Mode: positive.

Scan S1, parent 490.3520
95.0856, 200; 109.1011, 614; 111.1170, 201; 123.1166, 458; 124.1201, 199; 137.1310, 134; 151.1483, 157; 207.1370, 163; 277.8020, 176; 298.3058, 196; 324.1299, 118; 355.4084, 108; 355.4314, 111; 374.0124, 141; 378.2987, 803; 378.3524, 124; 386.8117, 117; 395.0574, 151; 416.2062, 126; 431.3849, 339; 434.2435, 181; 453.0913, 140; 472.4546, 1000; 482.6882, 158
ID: Tentative composition C29H48NO5+. A better scan would help confirm this. RT 35.3 min.

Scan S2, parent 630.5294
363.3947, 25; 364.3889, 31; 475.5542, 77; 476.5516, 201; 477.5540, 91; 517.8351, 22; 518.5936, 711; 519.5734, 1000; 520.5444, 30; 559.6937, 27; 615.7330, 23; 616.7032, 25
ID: Reads as inorganic or metal-containing ion. A better scan would help confirm this. RT 35.3 min.

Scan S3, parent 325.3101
93.0698, 26 (C7H9+); 95.0855, 121 (C7H11+); 97.0648, 26 (C6H9O+); 97.1011, 80 (C7H13+); 99.0803, 13 (C6H11O+); 101.0597, 22 (C5H9O2+); 107.0854, 36 (C8H11+); 109.1012, 79 (C8H13+); 111.0804, 29 (C7H11O+); 111.1168, 47 (C8H15+); 121.1011, 43 (C9H13+); 123.1167, 49 (C9H15+); 125.0959, 19 (C8H13O+); 125.1325, 12 (C9H17+); 135.1167, 85 (C10H15+ (loss of C11H26O2)); 137.1322, 20 (C10H17+ (loss of C11H24O2)); 139.1117, 18 (C9H15O+ (loss of C12H26O)); 149.1322, 57 (C11H17+ (loss of C10H24O2)); 151.1484, 9; 163.1479, 27 (C12H19+ (loss of C9H22O2)); 177.1632, 15 (C13H21+ (loss of C8H20O2)); 233.2257, 8; 249.2566, 8; 282.3147, 21; 283.3191, 15; 289.2887, 78 (C21H37+ (loss of 2 H2O)); 307.2994, 294 (C21H39O+ (loss of H2O)); 325.3082, 1000 (C21H41O2+ precursor)
ID: Likely formula C21H40O2 ([M+H]+, ion C21H41O2+). Likely class: Fatty Acyls. RT 35.4 min.

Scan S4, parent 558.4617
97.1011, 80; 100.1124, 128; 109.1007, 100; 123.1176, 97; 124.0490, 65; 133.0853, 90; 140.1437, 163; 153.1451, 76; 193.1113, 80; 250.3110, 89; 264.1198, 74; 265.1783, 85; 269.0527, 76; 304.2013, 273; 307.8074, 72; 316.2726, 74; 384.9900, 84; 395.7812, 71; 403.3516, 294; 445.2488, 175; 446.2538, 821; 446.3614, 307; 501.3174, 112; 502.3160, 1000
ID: Low-mass fragments fit 140.1437 C9H18N+, 123.1176 C9H15+, 109.1007 C8H13+, 100.1124 C6H14N+, 97.1011 C7H13+. RT 35.3 min.

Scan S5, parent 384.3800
95.0855, 94 (C7H11+); 97.1011, 59 (C7H13+); 98.1043, 14; 103.0753, 42 (C5H11O2+); 109.1012, 64 (C8H13+); 110.1044, 18; 111.1168, 24 (C8H15+); 116.0709, 11; 118.1221, 13; 123.1165, 30 (C9H15+); 137.1324, 17; 184.2057, 32 (C12H26N+); 267.2691, 15; 268.2715, 18; 270.3154, 26 (C18H40N+ (loss of C6H10O2)); 282.3147, 18; 298.3094, 21; 323.3304, 560 (C22H43O+ (loss of C2H7NO)); 324.3268, 47 (C21H42NO+ (loss of C3H8O)); 338.3400, 23 (C22H44NO+ (loss of C2H6O)); 342.3360, 109 (C21H44NO2+ (loss of C3H6)); 354.3726, 80 (C23H48NO+ (loss of CH2O)); 356.3515, 26 (C22H46NO2+ (loss of C2H4)); 366.3717, 68 (C24H48NO+ (loss of H2O)); 384.3837, 1000 (C24H50NO2+ precursor)
ID: Tentative composition C24H50NO2+. RT 35.3 min.

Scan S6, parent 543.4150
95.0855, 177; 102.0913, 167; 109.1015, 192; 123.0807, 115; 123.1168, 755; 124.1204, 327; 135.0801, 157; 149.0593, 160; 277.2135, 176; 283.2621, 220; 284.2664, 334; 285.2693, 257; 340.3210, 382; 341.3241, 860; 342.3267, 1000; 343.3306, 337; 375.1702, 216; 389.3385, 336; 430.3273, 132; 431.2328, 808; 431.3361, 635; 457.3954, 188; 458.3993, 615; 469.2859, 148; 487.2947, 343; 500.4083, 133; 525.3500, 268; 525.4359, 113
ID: Losses from the precursor: HNCO to 500.4083. Low-mass fragments fit 123.1168 C9H15+, 123.0807 C8H11O+, 109.1015 C8H13+, 95.0855 C7H11+. RT 35.4 min.

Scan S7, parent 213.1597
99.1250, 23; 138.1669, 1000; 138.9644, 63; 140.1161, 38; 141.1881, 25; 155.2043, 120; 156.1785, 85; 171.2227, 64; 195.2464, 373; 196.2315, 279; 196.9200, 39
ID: Tentative composition C11H21N2O2+. A better scan would help confirm this. Much of the strong signal is not assigned to this ion. RT 35.5 min.

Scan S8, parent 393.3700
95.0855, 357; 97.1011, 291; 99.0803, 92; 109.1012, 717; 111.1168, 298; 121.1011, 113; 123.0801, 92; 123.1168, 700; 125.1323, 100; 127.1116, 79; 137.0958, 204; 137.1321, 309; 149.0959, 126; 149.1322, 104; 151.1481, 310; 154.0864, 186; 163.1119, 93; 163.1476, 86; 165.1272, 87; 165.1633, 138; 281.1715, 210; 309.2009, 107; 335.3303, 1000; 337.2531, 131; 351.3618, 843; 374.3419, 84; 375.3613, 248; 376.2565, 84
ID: Losses from the precursor: H2O to 375.3613, C2H2O to 351.3618. Tentative formulas, best first: C26H49O2+, score 0.81. If C26H49O2+: main product ions: 375.3613 C26H47O+, 351.3618 C24H47O+, 335.3303 C23H43O+, 165.1633 C12H21+, 165.1272 C11H17O+, 163.1476 C12H19+, 163.1119 C11H15O+, 151.1481 C11H19+, 149.1322 C11H17+, 149.0959 C10H13O+, 137.1321 C10H17+, 137.0958 C9H13O+, 127.1116 C8H15O+, 125.1323 C9H17+, 123.1168 C9H15+, 123.0801 C8H11O+, 121.1011 C9H13+, 111.1168 C8H15+, 109.1012 C8H13+, 99.0803 C6H11O+, 97.1011 C7H13+, 95.0855 C7H11+. RT 35.2 min.

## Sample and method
Organism or sample type: Homo sapiens
Mass spectrometer: LTQ Orbitrap Velos
Sample metadata: method: lipidomics LC-MS/MS positive mode, HSS T3 column, LTQ Orbitrap Velos; time: 24 h; treatment: mock infection; material: primary human airway epithelial cells
Dataset: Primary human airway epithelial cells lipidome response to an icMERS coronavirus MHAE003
